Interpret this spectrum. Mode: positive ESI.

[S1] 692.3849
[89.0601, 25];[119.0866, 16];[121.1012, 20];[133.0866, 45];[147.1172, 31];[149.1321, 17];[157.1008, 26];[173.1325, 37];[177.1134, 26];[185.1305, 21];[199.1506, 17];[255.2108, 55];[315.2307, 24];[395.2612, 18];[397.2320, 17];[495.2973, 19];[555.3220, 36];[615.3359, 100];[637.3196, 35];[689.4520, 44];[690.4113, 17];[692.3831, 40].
Tentative composition C33H58NO14+. Estimated probability 0.64. RT 6.1 min.
Peak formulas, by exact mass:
89.0601: C4H9O2+
121.1012: C9H13+
147.1172: C11H15+
149.1321: C11H17+
157.1008: C12H13+
173.1325: C13H17+
255.2108: C19H27+
315.2307: C21H31O2+
395.2612: C19H39O8+
615.3359: C31H51O12+ loss of C2H7NO2
692.3831: C33H58NO14+ precursor

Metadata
Organism or sample type: Homo sapiens
Mass spectrometer: maXis
Study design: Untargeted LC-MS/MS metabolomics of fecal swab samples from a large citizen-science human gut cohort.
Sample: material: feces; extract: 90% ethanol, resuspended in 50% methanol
Dataset: AmericanGut3K dataset
Accession: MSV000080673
